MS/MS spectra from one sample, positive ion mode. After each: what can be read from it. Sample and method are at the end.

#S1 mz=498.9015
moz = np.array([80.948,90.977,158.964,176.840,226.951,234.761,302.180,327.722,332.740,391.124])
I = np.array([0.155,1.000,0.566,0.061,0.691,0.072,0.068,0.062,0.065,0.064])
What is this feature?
Reads as salt cluster ion (C7H3O10F6Na6+). Confidence 0.96. Observed at 6.1 min.

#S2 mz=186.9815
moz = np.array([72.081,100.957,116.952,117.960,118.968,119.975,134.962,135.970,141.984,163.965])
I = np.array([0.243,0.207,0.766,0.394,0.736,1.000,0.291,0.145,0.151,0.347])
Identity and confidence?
Reads as inorganic or metal-containing ion. Confidence 0.80. Observed at 6.1 min.

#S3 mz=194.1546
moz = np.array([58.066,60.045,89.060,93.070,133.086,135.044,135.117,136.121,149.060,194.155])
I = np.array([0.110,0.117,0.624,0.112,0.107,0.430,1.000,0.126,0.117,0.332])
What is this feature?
Tentative composition C12H20NO+. The call may need more than this one scan. Observed at 6.1 min.

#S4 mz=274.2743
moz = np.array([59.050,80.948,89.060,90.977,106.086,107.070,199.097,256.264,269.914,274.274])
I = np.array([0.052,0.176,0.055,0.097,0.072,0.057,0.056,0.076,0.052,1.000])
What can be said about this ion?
Fragment formulas: 256.264 C16H34NO+, 106.086 C4H12NO2+. Tentative composition C16H36NO2+. Observed at 6.1 min.

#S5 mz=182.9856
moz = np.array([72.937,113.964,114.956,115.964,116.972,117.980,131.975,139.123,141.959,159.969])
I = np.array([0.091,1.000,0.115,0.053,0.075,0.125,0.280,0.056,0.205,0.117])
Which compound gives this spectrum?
Reads as inorganic or metal-containing ion. Confidence 0.80. Observed at 6.1 min.

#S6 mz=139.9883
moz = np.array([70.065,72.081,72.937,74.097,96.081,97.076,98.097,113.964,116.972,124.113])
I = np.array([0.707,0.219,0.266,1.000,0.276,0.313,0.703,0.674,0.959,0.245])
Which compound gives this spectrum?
Reads as inorganic or metal-containing ion. This scan alone may not settle the call. Confidence 0.78. Observed at 6.0 min.

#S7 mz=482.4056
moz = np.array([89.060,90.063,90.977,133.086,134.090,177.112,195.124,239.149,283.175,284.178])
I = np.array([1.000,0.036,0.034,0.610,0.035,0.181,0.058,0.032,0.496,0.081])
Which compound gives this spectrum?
Peaks explained: 283.175 C12H27O7+, 195.124 C8H19O5+. Likely formula C25H52O7 ([M+NH4]+, ion C25H56NO7+). Likely class: Organooxygen compounds. Confidence 0.88. Observed at 6.2 min.
Candidates for C25H52O7 [M+NH4]+, with the chance of each: CCCCCCCCCCCCCOCCOCCOCCOCCOCCOCCO (0.27); CCCCCCCCCCCC(C)OCCOCCOCCOCCOCCOCCO (in silico) (0.08); something else (0.65)

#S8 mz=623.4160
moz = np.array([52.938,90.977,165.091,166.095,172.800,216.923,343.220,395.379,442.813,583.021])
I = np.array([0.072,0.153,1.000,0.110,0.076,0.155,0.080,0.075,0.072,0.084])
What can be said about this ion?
Tentative composition C35H59O9+. Confidence 0.54. Observed at 6.0 min.

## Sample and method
Source: Mus musculus
Acquired on: Q Exactive
Material: feces
Treatment: mono-colonized with Ruminococcus gnavus
Dataset: Mono-Colonized GF Reporter Mice
Repository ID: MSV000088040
